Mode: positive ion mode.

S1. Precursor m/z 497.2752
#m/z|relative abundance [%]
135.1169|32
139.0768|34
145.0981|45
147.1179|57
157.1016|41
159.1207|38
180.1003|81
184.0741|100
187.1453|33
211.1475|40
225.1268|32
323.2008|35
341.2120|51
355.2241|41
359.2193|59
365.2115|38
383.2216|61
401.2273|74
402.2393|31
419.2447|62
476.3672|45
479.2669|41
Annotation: Precursor loses H2O to 479.2669. Ranked ion formulas (unconfirmed): C27H37N4O5+ 0.18. RT 5.2 min.

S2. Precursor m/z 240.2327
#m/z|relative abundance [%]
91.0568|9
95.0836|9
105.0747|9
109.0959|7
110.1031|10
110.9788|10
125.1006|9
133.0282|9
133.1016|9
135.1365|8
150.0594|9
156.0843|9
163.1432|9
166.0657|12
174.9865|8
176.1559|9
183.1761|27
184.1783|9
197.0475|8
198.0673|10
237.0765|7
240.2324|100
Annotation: Tentative composition C15H30NO+. RT 7.0 min.

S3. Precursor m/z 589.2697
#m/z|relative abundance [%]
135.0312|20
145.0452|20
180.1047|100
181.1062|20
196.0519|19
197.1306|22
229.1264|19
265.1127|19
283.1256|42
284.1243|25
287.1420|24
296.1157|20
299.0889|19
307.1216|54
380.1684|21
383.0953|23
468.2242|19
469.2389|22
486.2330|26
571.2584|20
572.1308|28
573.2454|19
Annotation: Precursor loses H2O to 571.2584. RT 4.9 min.

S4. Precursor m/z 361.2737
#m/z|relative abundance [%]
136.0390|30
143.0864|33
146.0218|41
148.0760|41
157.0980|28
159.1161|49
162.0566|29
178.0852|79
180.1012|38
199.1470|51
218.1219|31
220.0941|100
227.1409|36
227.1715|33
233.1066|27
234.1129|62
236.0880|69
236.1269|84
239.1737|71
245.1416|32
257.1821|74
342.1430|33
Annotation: Tentative composition C23H37O3+. Some main peaks are unassigned, so the spectrum may be mixed. RT 5.5 min.

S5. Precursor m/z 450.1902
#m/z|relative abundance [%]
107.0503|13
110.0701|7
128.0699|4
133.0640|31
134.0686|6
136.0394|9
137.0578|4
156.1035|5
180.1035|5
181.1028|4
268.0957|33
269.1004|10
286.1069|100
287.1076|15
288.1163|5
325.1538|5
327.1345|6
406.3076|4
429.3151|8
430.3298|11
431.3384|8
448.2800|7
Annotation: Tentative composition C26H28NO6+. RT 5.7 min.
Assigned peaks: 327.1345 C23H19O2+; 286.1069 C16H16NO4+; 268.0957 C16H14NO3+; 181.1028 C14H13+; 180.1035 C10H14NO2+; 156.1035 C8H14NO2+; 136.0394 C7H6NO2+; 133.0640 C9H9O+; 128.0699 C6H10NO2+; 107.0503 C7H7O+

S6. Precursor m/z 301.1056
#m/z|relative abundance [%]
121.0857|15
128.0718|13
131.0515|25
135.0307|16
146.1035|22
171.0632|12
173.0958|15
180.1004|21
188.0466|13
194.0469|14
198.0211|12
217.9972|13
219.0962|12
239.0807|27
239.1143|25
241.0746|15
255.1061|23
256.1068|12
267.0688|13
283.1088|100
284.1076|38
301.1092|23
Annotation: The ion is C15H18NaO5+. Another ion of the same compound would help confirm this. Some main peaks are unassigned, so the spectrum may be mixed. RT 5.3 min.

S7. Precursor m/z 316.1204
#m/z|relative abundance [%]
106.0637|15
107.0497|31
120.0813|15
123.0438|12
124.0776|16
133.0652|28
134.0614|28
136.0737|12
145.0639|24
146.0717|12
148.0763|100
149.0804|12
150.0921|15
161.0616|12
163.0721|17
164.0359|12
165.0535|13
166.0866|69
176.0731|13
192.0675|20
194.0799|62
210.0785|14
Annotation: Ranked ion formulas (unconfirmed): C14H22NO5S+ 0.51; C17H18NO5+ 0.11. Top candidate: [M+H]+ of C14H21NO5S. Under C14H22NO5S+: peaks explained: 194.0799 C10H12NO3+, 176.0731 C7H14NO2S+, 166.0866 C9H12NO2+, 165.0535 C9H9O3+, 150.0921 C9H12NO+, 148.0763 C9H10NO+, 145.0639 C10H9O+, 134.0614 C8H8NO+, 133.0652 C9H9O+, 124.0776 C7H10NO+, 123.0438 C7H7O2+, 120.0813 C8H10N+, 107.0497 C7H7O+, 106.0637 C7H8N+. RT 5.0 min.

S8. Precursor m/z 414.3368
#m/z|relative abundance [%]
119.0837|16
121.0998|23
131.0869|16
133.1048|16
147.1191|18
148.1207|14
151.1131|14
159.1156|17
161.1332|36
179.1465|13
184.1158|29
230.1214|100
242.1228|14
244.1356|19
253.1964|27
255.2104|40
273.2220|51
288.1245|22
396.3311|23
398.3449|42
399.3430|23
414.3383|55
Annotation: Tentative composition C27H44NO2+. May be an in-source fragment. RT 6.7 min.

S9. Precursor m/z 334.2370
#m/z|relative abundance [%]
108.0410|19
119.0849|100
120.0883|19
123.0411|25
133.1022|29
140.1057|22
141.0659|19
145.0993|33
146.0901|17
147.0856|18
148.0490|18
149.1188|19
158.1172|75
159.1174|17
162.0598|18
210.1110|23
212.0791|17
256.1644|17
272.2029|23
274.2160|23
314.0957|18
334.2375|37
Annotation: Tentative composition C20H32NO3+. Some main peaks are unassigned, so the spectrum may be mixed. RT 5.5 min.

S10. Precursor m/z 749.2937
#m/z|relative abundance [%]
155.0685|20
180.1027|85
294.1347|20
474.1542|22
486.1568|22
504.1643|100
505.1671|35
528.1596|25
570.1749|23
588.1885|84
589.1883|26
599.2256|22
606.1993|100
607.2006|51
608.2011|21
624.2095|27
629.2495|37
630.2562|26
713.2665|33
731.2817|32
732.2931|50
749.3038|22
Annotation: Precursor loses H2O to 731.2817. Ranked ion formulas (unconfirmed): C39H45N2O13+ 0.13. RT 6.2 min.

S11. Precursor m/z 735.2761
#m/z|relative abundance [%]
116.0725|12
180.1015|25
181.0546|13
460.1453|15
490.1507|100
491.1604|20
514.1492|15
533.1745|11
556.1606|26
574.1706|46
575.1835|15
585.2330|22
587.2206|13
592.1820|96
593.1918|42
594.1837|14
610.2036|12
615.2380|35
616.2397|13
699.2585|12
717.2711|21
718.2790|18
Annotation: Precursor loses H2O to 717.2711, 2 H2O to 699.2585. Small ions: 116.0725 C5H10NO2+. RT 5.9 min.

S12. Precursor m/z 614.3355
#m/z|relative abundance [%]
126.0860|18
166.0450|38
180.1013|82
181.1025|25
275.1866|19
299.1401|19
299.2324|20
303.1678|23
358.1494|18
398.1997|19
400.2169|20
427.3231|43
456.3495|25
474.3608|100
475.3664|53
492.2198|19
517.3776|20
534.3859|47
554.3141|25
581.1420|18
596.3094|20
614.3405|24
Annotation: Precursor loses C2H4O2 to 554.3141. RT 5.6 min.

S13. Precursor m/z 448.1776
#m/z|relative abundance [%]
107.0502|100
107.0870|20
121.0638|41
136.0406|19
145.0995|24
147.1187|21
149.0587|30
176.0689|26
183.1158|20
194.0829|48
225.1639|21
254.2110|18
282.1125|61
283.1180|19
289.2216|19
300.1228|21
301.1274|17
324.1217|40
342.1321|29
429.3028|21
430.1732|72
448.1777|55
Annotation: Tentative composition C26H26NO6+. This scan alone may not settle the call. RT 7.1 min.
Assigned peaks: 448.1777 C26H26NO6+ precursor; 342.1321 C19H20NO5+; 324.1217 C19H18NO4+; 300.1228 C17H18NO4+; 282.1125 C17H16NO3+; 225.1639 C17H21+; 194.0829 C10H12NO3+; 183.1158 C14H15+; 149.0587 C9H9O2+; 147.1187 C11H15+; 145.0995 C11H13+; 136.0406 C7H6NO2+; 121.0638 C8H9O+; 107.0870 C8H11+; 107.0502 C7H7O+

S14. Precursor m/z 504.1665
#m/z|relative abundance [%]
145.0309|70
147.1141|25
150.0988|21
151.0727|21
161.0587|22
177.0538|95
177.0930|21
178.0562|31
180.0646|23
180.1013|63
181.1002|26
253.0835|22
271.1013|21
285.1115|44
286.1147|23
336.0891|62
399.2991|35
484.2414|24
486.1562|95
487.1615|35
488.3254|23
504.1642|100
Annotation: Precursor loses H2O to 486.1562, C12H20O10 to 180.0646. RT 5.7 min.

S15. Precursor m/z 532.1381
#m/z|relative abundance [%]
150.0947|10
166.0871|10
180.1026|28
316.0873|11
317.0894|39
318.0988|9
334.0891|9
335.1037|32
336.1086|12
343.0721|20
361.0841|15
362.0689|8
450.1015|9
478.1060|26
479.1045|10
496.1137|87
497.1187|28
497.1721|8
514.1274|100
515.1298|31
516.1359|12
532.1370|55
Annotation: Precursor loses H2O to 514.1274, 2 H2O to 496.1137, 3 H2O to 478.1060. RT 5.8 min.

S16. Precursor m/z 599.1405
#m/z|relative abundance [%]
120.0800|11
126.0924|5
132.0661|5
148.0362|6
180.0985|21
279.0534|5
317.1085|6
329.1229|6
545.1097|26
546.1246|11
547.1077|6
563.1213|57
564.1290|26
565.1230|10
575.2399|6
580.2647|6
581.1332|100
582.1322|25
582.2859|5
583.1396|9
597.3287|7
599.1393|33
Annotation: Precursor loses H2O to 581.1332, 2 H2O to 563.1213, 3 H2O to 545.1097. RT 6.0 min.

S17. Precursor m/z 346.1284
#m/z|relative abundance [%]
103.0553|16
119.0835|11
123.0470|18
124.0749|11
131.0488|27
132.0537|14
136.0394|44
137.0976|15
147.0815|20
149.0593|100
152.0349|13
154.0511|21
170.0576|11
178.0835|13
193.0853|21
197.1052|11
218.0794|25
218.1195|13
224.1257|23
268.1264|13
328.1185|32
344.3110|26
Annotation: Tentative composition C18H20NO6+. RT 5.2 min.
Assigned peaks: 328.1185 C18H18NO5+ loss of H2O; 218.1195 C13H16NO2+; 218.0794 C12H12NO3+; 193.0853 C11H13O3+; 154.0511 C7H8NO3+; 152.0349 C7H6NO3+; 149.0593 C9H9O2+; 147.0815 C10H11O+; 137.0976 C9H13O+; 136.0394 C7H6NO2+; 131.0488 C9H7O+; 124.0749 C7H10NO+; 103.0553 C8H7+

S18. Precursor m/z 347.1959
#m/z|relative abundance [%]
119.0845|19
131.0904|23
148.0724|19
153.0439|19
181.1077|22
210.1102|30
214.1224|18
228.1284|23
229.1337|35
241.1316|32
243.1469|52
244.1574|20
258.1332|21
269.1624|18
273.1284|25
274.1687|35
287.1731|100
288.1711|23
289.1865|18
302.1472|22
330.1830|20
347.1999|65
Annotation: Likely formula C19H26N2O4 ([M+H]+, ion C19H27N2O4+). This scan alone may not settle the call. RT 6.2 min.
Assigned peaks: 347.1999 C19H27N2O4+ precursor; 287.1731 C17H23N2O2+ loss of C2H4O2; 229.1337 C14H17N2O+; 214.1224 C14H16NO+; 119.0845 C9H11+

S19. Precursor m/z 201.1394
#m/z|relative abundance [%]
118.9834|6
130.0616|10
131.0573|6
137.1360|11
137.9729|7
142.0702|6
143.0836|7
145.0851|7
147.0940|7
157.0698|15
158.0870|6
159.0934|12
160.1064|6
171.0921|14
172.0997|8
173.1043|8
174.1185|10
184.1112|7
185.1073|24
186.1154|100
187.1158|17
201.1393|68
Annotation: Likely formula C13H16N2 ([M+H]+, ion C13H17N2+). RT 7.0 min.
Assigned peaks: 201.1393 C13H17N2+ precursor; 185.1073 C12H13N2+ loss of CH4; 184.1112 C13H14N+ loss of NH3; 171.0921 C11H11N2+ loss of C2H6; 159.0934 C10H11N2+ loss of C3H6

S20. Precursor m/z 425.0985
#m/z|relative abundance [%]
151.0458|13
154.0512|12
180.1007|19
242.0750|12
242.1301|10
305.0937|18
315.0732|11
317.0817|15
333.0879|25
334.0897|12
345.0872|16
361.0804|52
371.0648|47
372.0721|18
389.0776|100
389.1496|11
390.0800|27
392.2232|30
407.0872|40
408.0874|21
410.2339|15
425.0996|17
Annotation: Likely formula C21H16N2O8 ([M+H]+, ion C21H17N2O8+). Class: Benzene and substituted derivatives. RT 6.1 min.
Assigned peaks: 425.0996 C21H17N2O8+ precursor; 407.0872 C21H15N2O7+ loss of H2O; 389.0776 C21H13N2O6+ loss of 2 H2O; 372.0721 C18H14NO8+ loss of C3H3N; 371.0648 C21H11N2O5+ loss of 3 H2O; 361.0804 C20H13N2O5+ loss of CH2O2 + H2O; 345.0872 C20H13N2O4+ loss of CH4O4; 333.0879 C19H13N2O4+ loss of C2H4O4; 317.0817 C20H13O4+; 305.0937 C18H13N2O3+; 154.0512 C7H8NO3+

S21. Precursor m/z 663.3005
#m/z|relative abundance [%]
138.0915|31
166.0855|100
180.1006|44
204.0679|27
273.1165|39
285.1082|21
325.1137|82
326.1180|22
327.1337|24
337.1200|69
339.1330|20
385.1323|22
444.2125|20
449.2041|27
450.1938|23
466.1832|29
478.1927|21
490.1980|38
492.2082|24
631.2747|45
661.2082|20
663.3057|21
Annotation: Tentative composition C35H43N4O9+. RT 5.4 min.
Assigned peaks: 663.3057 C35H43N4O9+ precursor; 631.2747 C34H39N4O8+ loss of CH4O; 492.2082 C27H30N3O6+; 478.1927 C26H28N3O6+; 450.1938 C26H28NO6+; 325.1137 C13H17N4O6+; 285.1082 C12H17N2O6+; 166.0855 C9H12NO2+; 138.0915 C8H12NO+
Ranked candidates for C35H42N4O9 [M+H]+: 0.33 CC(=O)CCc1c(C2c3[nH]c(Cc4[nH]c(C=O)c(C)c4CCO)c(C)c3C(=O)C2C(=O)O)[nH]c(CC2NC(=O)C(C(O)CO)=C2C)c1C; 0.67 none of these

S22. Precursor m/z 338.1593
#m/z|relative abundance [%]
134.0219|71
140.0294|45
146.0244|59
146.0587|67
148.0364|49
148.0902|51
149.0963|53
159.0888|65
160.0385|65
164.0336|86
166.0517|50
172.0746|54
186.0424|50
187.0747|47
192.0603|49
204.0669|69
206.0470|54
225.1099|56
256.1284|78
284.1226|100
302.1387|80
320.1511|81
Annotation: Tentative composition C17H24NO6+. RT 5.4 min.
Assigned peaks: 320.1511 C17H22NO5+ loss of H2O; 302.1387 C17H20NO4+ loss of 2 H2O; 225.1099 C12H17O4+; 206.0470 C10H8NO4+; 204.0669 C11H10NO3+; 187.0747 C12H11O2+; 172.0746 C11H10NO+; 166.0517 C8H8NO3+; 164.0336 C8H6NO3+; 160.0385 C9H6NO2+; 149.0963 C10H13O+; 146.0587 C9H8NO+

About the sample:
Species: Homo sapiens
MS platform: maXis
Study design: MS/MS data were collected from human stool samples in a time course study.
Material: stool
Method: maXis instrument, MS/MS
Dataset: Human Stool Study from Human Stool
MassIVE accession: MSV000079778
